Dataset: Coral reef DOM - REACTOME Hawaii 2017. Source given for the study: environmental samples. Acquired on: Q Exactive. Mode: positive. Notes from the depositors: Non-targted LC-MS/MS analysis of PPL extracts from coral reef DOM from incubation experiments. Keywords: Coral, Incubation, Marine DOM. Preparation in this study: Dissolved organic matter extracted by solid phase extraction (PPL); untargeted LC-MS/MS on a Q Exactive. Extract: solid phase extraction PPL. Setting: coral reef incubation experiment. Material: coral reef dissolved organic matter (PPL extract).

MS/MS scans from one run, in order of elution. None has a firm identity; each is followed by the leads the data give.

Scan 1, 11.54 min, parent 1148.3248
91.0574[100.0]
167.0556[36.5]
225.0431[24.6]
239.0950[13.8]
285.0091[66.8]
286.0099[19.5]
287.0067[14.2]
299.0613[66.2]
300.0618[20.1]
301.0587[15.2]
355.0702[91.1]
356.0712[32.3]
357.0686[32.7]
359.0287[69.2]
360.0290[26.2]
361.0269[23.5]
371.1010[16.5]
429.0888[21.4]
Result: Likely siloxane background ion. Estimated probability 0.95.

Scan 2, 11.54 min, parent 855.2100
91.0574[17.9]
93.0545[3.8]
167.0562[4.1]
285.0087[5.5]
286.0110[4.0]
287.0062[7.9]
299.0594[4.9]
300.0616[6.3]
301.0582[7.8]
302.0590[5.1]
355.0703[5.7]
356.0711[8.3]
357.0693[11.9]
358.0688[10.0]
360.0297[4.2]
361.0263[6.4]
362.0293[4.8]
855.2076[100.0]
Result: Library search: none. Formula: undetermined. Small ions: 167.0562 C6H7N4O2+, 93.0545 C3H9O3+.

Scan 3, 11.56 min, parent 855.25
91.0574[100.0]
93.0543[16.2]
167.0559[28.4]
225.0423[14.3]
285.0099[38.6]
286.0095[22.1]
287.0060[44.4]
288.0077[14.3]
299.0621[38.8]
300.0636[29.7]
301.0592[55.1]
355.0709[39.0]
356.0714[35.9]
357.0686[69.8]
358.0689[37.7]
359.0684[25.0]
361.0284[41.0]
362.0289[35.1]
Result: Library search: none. Formula: undetermined. Small ions: 93.0543 C3H9O3+.

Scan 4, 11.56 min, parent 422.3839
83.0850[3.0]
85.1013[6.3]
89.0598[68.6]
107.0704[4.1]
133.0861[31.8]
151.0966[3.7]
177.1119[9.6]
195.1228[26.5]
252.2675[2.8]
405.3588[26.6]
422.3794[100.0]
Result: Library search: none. Formula: undetermined. Small ions: 151.0966 C6H15O4+, 133.0861 C6H13O3+, 107.0704 C4H11O3+, 89.0598 C4H9O2+, 85.1013 C6H13+. Often a marker: 133.0861 (polyethylene glycol unit), 89.0598 (polyethylene glycol unit); isomers are possible.

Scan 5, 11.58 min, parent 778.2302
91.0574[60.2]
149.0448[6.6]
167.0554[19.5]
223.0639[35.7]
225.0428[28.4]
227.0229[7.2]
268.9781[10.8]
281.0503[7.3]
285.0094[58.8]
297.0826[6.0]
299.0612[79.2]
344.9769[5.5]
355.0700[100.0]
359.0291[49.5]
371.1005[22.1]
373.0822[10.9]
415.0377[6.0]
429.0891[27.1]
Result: Likely siloxane background ion. Estimated probability 0.95.

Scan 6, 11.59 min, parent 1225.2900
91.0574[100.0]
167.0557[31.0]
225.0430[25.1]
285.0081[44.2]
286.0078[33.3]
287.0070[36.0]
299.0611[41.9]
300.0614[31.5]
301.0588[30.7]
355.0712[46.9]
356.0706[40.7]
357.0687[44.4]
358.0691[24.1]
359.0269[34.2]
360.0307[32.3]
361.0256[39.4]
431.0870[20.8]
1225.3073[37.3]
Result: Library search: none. Formula: undetermined.

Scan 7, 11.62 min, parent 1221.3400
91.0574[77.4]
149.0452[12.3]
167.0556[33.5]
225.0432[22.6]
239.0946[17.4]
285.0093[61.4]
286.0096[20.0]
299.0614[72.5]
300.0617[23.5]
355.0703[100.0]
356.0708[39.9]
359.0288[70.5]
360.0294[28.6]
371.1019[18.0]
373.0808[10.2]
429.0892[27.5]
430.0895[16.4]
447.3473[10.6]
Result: Likely siloxane background ion. Estimated probability 0.95.

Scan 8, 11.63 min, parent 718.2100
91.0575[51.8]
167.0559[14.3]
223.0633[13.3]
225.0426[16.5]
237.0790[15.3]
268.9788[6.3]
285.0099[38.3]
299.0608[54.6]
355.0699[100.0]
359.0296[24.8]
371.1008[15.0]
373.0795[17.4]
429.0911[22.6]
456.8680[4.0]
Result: Likely siloxane background ion. Estimated probability 0.95.

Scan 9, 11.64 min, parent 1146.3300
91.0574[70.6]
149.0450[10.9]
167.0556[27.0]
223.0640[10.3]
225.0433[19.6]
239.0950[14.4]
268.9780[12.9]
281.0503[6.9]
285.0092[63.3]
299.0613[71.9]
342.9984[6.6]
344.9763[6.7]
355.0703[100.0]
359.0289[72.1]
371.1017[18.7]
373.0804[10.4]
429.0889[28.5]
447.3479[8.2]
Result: Likely siloxane background ion. Estimated probability 0.95.

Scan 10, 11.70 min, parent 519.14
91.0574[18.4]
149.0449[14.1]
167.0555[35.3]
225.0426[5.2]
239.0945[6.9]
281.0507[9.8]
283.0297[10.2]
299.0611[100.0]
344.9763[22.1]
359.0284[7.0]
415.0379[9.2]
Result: Likely siloxane background ion. Estimated probability 0.95.

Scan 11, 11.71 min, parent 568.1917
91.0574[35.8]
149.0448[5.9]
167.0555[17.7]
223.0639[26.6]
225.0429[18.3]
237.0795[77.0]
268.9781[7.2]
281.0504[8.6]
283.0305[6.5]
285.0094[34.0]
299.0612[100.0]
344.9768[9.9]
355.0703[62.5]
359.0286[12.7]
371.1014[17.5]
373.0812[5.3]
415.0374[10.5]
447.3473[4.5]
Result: Likely siloxane background ion. Estimated probability 0.95.

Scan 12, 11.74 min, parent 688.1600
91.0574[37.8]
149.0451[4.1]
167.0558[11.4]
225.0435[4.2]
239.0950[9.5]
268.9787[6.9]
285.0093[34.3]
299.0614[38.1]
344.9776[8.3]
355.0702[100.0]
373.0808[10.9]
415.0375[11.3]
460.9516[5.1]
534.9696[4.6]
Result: Likely siloxane background ion. Estimated probability 0.95.

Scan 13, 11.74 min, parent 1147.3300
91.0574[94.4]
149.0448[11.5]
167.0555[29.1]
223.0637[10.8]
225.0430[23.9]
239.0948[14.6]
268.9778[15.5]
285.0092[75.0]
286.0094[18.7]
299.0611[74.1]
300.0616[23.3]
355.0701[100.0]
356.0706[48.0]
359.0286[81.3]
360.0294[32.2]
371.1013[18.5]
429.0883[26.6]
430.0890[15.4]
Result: Likely siloxane background ion. Estimated probability 0.95.

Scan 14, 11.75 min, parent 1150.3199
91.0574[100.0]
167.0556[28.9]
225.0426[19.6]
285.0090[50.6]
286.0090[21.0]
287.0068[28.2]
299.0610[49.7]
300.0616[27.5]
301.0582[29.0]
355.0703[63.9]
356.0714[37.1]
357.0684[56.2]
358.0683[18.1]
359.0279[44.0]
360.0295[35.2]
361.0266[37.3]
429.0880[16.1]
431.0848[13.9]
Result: Likely siloxane background ion. Estimated probability 0.95.

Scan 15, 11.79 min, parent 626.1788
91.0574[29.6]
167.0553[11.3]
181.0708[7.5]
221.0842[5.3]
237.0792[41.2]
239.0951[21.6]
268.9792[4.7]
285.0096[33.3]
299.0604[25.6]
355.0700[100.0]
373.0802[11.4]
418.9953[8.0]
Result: Likely siloxane background ion. Estimated probability 0.95.

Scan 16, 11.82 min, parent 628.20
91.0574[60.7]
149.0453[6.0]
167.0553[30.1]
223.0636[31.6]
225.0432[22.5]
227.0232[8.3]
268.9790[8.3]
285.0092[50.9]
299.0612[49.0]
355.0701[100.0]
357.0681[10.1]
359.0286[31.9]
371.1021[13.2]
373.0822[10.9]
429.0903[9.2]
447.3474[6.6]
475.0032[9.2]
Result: Likely siloxane background ion. Estimated probability 0.95.

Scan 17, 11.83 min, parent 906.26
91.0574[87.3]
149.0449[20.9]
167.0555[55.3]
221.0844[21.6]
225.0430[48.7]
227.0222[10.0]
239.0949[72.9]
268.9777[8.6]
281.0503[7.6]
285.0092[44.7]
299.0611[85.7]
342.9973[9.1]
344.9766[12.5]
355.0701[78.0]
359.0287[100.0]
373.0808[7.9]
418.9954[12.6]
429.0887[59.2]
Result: Likely siloxane background ion. Estimated probability 0.95.

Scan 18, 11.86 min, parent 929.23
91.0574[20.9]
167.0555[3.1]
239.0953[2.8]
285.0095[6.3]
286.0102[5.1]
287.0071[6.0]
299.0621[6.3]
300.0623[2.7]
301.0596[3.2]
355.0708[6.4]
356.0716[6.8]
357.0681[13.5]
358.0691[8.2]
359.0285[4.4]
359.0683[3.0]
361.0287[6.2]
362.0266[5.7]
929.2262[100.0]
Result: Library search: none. Formula: undetermined.

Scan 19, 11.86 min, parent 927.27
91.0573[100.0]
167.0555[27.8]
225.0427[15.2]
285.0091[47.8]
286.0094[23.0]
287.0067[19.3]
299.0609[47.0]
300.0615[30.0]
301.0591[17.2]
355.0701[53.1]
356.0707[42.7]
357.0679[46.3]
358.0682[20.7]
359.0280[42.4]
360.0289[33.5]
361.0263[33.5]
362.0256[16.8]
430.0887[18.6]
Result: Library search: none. Formula: undetermined.

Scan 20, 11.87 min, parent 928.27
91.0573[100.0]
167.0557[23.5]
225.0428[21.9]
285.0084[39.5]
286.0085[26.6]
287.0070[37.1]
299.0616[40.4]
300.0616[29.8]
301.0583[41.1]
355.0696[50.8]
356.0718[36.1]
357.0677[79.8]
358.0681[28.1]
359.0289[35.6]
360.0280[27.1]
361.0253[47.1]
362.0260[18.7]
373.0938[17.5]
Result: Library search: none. Formula: undetermined.

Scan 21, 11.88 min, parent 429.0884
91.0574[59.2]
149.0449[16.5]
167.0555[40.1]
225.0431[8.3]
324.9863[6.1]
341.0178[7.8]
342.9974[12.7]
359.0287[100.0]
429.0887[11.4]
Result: Likely siloxane background ion. Estimated probability 0.95.

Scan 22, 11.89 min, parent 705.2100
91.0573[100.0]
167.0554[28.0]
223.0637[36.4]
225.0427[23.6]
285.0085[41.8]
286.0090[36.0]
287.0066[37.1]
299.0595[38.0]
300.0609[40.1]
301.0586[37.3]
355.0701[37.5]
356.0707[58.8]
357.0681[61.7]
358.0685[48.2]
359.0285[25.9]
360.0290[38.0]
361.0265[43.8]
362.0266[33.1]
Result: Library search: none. Formula: undetermined.

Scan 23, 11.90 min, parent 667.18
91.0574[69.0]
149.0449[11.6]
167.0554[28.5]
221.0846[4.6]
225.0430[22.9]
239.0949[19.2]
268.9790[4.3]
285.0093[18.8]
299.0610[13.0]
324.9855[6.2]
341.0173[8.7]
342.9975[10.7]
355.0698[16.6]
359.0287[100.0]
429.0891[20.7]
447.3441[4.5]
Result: Likely siloxane background ion. Estimated probability 0.95.

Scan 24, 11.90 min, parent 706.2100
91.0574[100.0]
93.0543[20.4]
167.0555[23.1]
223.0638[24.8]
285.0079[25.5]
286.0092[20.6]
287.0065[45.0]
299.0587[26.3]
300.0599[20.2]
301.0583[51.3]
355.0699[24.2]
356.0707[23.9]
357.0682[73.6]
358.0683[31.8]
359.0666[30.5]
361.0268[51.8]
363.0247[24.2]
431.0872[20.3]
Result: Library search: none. Formula: undetermined. Small ions: 93.0543 C3H9O3+.

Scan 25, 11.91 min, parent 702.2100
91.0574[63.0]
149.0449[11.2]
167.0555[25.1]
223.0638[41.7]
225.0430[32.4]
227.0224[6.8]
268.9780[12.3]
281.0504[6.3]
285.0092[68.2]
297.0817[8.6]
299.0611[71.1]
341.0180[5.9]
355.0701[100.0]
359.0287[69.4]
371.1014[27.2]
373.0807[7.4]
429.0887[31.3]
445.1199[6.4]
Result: Likely siloxane background ion. Estimated probability 0.95.
